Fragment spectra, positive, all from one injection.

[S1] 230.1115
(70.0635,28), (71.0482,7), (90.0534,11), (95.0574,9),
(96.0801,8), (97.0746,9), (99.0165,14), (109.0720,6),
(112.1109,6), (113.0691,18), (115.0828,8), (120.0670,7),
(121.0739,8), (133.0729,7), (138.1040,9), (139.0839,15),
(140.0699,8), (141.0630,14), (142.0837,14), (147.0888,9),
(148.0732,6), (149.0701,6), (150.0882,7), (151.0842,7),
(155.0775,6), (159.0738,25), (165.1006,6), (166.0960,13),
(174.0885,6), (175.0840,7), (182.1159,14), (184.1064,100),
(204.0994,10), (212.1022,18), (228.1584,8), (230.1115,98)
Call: Best ion formula, uncertain: C9H16N3O4+. The call may need more than this one scan. Observed at 0.4 min.

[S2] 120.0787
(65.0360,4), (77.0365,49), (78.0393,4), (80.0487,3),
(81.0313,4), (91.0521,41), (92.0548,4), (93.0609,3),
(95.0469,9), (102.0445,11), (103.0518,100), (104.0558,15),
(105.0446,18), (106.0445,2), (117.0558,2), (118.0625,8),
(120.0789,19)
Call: Precursor loses NH3 to 103.0518. Candidate ion formulas, none certain: C6H11NNa+ (63% of fragment height). Observed at 0.5 min.

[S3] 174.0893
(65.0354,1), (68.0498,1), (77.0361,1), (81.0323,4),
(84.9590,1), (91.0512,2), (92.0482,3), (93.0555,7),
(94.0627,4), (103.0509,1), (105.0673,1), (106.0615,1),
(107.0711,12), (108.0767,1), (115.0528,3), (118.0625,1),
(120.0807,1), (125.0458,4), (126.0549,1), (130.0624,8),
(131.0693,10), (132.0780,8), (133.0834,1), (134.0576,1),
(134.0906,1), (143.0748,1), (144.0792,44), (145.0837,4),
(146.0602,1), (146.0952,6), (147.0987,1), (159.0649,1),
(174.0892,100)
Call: Precursor loses CO to 146.0952, CH2O to 144.0792, C2H2O to 132.0780. Observed at 0.6 min.

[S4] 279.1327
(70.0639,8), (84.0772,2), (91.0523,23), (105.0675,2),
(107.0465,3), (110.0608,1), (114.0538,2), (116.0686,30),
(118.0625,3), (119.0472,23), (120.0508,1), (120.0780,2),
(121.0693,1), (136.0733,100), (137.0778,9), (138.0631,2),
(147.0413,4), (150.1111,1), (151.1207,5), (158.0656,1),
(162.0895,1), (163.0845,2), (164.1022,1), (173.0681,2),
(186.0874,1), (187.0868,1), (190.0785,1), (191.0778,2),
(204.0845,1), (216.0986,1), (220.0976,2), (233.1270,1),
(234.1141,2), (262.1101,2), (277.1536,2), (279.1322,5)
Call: Likely tyrosyl-proline, NC(Cc1ccc(O)cc1)C(=O)N1CCCC1C(=O)O or a close isomer (C14H18N2O4, [M+H]+). This scan alone may not settle the call. Observed at 0.6 min.
Candidates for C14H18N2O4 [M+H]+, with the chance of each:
tyrosyl-proline, NC(Cc1ccc(O)cc1)C(=O)N1CCCC1C(=O)O, p=0.86
none of these, p=0.14
Fragment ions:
m/z 279.1322 C14H19N2O4+ (precursor)
m/z 70.0639 C4H8N+

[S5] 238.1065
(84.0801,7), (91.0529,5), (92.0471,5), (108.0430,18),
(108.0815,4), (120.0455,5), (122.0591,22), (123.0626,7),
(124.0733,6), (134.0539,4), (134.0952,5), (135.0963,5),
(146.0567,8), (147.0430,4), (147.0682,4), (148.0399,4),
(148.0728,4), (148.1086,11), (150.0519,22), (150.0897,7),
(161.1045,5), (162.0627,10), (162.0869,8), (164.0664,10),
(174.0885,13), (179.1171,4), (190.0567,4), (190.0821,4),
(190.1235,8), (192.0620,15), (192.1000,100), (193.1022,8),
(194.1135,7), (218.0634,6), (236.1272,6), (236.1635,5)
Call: C12H16NO4+; most likely C12H15NO4 as [M+H]+. No structure assigned. This scan alone may not settle the call. Observed at 0.6 min.
Fragment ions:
m/z 192.1000 C11H14NO2+ loss of CH2O2
m/z 150.0897 C9H12NO+ loss of C3H4O3
m/z 148.0399 C8H6NO2+ loss of C4H10O2
m/z 134.0952 C9H12N+
m/z 122.0591 C7H8NO+
m/z 120.0455 C7H6NO+
m/z 108.0815 C7H10N+
m/z 108.0430 C6H6NO+
m/z 91.0529 C7H7+
m/z 84.0801 C5H10N+

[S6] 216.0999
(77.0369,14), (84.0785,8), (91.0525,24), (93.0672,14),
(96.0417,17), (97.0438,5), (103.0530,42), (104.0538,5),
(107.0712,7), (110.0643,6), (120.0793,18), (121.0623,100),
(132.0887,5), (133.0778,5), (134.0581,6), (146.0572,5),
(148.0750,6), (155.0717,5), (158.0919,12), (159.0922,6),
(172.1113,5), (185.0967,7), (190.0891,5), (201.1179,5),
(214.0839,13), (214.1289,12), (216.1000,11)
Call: Best ion formula, uncertain: C11H15NNaO2+. This ion alone may not settle the call. Observed at 0.7 min.
Fragment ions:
m/z 216.1000 C11H15NNaO2+ (precursor)
m/z 148.0750 C9H10NO+ loss of C2H5NaO
m/z 146.0572 C7H9NNaO+ loss of C4H6O
m/z 134.0581 C6H9NNaO+ loss of C5H6O
m/z 121.0623 C6H10NaO+ loss of C5H5NO
m/z 96.0417 C3H7NNaO+

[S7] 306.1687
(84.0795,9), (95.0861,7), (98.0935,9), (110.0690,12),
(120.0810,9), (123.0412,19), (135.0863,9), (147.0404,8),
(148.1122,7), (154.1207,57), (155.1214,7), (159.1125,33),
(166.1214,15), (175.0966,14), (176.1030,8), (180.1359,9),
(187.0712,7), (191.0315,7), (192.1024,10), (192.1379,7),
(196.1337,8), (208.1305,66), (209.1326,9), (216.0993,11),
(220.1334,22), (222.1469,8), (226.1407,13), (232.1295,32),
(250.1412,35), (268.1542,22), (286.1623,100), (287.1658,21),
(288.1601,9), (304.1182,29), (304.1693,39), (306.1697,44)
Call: Best ion formula, uncertain: C17H24NO4+. This scan alone may not settle the call. Much of the strong signal is not assigned to this ion. Observed at 0.7 min.

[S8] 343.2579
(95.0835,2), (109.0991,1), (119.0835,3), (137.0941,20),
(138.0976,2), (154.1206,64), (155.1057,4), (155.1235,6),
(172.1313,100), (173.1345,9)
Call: Best ion formula, uncertain: C18H35N2O4+. This ion alone may not settle the call. Much of the strong signal is not assigned to this ion. Observed at 0.7 min.

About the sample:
Source: Homo sapiens
MS platform: maXis
Preparation in this study: Feces extracted in 50% MeOH with sulfamethazine, diluted 10x, C18 reversed-phase UHPLC on a Bruker maXis Impact QTOF.
Extract: 50% methanol
Treatment: no buffer
Clinical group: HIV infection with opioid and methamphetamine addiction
Material: feces
Method: C18 RP-UHPLC, Bruker maXis Impact
Title: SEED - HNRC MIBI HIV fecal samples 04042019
